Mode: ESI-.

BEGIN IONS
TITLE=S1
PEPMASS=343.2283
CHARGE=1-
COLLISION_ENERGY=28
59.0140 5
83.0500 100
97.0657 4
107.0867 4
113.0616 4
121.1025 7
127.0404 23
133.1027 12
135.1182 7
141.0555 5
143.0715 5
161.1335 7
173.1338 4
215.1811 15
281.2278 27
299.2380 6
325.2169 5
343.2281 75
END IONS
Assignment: A weak lead: FA 22:6;O, C22H32O3, [M-H]-. tR 256 s.
Assigned peaks: 59.0140 C2H3O2-; 83.0500 C5H7O-; 121.1025 C9H13-; 127.0404 C6H7O3-; 133.1027 C10H13-; 135.1182 C10H15-; 141.0555 C7H9O3-; 143.0715 C7H11O3-; 161.1335 C12H17-; 215.1811 C16H23-; 281.2278 C21H29- (loss of CH2O3); 299.2380 C21H31O- (loss of CO2); 325.2169 C22H29O2- (loss of H2O); 343.2281 C22H31O3- (precursor)

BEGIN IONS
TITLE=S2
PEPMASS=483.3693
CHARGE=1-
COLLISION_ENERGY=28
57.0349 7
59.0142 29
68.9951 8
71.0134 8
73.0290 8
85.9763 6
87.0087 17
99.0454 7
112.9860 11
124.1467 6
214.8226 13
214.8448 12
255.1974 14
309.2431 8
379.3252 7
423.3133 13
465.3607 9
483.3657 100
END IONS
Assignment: Candidate ion formulas, none certain: C28H51O6- 0.94. Assuming C28H51O6-: fragments: 465.3607 C28H49O5-, 423.3133 C25H43O5-, 309.2431 C19H33O3-, 255.1974 C15H27O3-, 99.0454 C5H7O2-, 87.0087 C3H3O3-, 73.0290 C3H5O2-, 71.0134 C3H3O2-, 59.0142 C2H3O2-, 57.0349 C3H5O-. The spectrum may be mixed. tR 258 s.

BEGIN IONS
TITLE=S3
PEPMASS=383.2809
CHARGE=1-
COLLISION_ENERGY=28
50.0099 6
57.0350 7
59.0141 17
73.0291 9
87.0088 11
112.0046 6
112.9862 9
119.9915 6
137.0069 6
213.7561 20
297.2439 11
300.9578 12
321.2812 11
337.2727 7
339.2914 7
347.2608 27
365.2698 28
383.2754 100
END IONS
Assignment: Losses from the precursor: H2O to 365.2698, 2 H2O to 347.2608, CO2 to 339.2914. By mass alone: 112.0046 C4H2NO3-, 87.0088 C3H3O3-, 73.0291 C3H5O2-, 59.0141 C2H3O2-, 57.0350 C3H5O-. tR 263 s.

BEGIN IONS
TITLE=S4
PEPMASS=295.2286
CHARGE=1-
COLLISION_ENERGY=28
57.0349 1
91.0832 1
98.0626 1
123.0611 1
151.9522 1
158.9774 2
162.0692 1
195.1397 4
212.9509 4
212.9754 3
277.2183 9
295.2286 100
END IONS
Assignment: Ion formula C18H31O3-; adduct and structure open. tR 266 s.

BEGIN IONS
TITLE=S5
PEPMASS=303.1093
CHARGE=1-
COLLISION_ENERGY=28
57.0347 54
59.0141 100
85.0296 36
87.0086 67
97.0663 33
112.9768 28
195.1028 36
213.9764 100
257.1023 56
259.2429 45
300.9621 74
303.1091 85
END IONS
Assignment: Best ion formula, uncertain: C13H19O8-. The spectrum may be mixed. tR 266 s.
Assigned peaks: 57.0347 C3H5O-; 59.0141 C2H3O2-; 85.0296 C4H5O2-; 87.0086 C3H3O3-; 97.0663 C6H9O-; 195.1028 C11H15O3-; 303.1091 C13H19O8- (precursor)

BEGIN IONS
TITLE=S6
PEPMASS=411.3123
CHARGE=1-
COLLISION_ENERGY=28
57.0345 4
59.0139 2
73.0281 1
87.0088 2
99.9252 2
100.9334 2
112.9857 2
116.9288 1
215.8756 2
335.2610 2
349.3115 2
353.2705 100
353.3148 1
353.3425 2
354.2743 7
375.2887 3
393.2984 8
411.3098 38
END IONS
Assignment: Ion formula C24H43O5-; adduct and structure open. This scan alone may not settle the call. tR 267 s.
Assigned peaks: 353.2705 C21H37O4- (loss of C3H6O); 411.3098 C24H43O5- (precursor)

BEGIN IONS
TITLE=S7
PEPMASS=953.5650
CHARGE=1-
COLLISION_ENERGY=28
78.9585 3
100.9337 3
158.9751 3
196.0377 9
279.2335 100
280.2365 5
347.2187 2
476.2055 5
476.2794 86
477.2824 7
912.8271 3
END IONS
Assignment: Best ion formula, uncertain: C46H87N2O14P2-. tR 280 s.
Assigned peaks: 196.0377 C5H11NO5P-; 279.2335 C18H31O2-; 476.2055 C21H35NO9P-

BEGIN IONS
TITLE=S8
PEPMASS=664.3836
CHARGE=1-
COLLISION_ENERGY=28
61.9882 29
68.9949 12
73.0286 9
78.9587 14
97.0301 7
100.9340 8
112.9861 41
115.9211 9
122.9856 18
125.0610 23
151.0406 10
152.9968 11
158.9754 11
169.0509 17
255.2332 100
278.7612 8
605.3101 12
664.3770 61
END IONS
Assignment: Losses from the precursor: C3H9N to 605.3101. By mass alone: 125.0610 C7H9O2-, 97.0301 C5H5O2-. tR 307 s.

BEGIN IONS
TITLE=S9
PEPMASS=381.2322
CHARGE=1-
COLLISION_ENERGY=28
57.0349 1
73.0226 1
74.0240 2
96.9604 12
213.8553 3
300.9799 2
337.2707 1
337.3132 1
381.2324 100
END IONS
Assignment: Best ion formula, uncertain: C18H37O6S-. tR 311 s.
Assigned peaks: 57.0349 C3H5O-; 96.9604 HO4S-; 381.2324 C18H37O6S- (precursor)

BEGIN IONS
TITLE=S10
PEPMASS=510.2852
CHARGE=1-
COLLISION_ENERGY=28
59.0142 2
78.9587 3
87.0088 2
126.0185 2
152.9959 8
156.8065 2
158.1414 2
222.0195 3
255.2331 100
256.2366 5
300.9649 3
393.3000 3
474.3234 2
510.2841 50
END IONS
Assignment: Likely formula C23H46NO9P ([M-H]-, ion C23H45NO9P-). tR 314 s.
Structure candidates for C23H46NO9P [M-H]-, most likely first: CCCCCCCCCCCCCCCC(=O)OCC(O)COP(=O)(O)OCC(N)C(=O)OC (in silico): 0.16; CCCCCCCCCCCCCCCC(=O)OCC(COP(=O)(O)OCC(N)C(=O)O)OC (in silico): 0.03; none of these: 0.81
Assigned peaks: 152.9959 C3H6O5P-; 255.2331 C16H31O2-; 510.2841 C23H45NO9P- (precursor)

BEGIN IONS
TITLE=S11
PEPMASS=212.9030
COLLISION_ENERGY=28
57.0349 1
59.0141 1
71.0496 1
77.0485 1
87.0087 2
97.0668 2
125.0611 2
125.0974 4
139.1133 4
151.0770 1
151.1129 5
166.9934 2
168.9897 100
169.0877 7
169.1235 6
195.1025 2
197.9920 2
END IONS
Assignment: Unassigned. The spectrum may be mixed. tR 315 s.

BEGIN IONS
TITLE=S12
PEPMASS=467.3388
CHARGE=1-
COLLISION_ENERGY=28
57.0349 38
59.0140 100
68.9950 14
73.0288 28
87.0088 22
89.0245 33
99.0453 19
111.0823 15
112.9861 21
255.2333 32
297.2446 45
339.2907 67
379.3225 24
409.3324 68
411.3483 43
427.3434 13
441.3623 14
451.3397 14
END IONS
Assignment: Best ion formula, uncertain: C27H47O6-. The spectrum may be mixed. tR 319 s.
Assigned peaks: 57.0349 C3H5O-; 59.0140 C2H3O2-; 73.0288 C3H5O2-; 87.0088 C3H3O3-; 89.0245 C3H5O3-; 99.0453 C5H7O2-; 111.0823 C7H11O-; 255.2333 C16H31O2-; 297.2446 C18H33O3-; 339.2907 C21H39O3-; 379.3225 C24H43O3- (loss of C3H4O3); 409.3324 C25H45O4- (loss of C2H2O2); 411.3483 C25H47O4- (loss of C2O2)

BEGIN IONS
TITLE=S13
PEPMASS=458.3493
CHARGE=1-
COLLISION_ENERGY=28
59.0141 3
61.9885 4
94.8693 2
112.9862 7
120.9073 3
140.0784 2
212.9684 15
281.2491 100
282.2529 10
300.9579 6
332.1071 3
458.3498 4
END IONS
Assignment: Candidate ion formulas, none certain: C25H48NO6- 0.53. tR 324 s.

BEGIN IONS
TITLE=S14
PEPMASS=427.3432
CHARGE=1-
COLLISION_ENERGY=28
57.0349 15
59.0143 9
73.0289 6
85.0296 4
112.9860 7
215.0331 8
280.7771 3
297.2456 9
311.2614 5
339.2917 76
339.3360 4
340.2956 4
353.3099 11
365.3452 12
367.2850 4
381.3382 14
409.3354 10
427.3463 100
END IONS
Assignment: Candidate ion formulas, none certain: C25H47O5- 0.93. Assuming C25H47O5-: assigned ions: 381.3382 C24H45O3-, 367.2850 C22H39O4-, 339.2917 C21H39O3-, 85.0296 C4H5O2-, 73.0289 C3H5O2-, 59.0143 C2H3O2-, 57.0349 C3H5O-. Losses from the precursor: CH2O2 to 381.3382. tR 328 s.

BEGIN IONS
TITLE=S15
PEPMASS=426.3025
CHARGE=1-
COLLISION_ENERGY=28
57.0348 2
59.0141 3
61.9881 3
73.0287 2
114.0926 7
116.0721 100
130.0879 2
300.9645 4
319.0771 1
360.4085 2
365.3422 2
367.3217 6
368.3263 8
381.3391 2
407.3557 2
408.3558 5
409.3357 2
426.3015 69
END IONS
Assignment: Best ion formula, uncertain: C27H40NO3-. Another ion of the same compound would help confirm this. tR 348 s.
Assigned peaks: 114.0926 C6H12NO-; 116.0721 C5H10NO2-; 426.3015 C27H40NO3- (precursor)

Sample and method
Sample origin: Mus musculus
Mass spectrometer: Thermo Q Exactive HF hybrid Orbitrap
Preparation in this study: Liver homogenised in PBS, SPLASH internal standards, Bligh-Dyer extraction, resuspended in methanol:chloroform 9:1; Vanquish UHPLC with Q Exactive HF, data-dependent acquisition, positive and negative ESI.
Study design: Lipidomics of liver from wild-type and Cyp2c44 knockout mice on standard chow, testing whether loss of the epoxygenase changes hepatic lipid and fatty acid levels. Liver homogenates were analysed in positive and negative ionisation modes.
Sample: material: liver; medium: standard chow diet
Title: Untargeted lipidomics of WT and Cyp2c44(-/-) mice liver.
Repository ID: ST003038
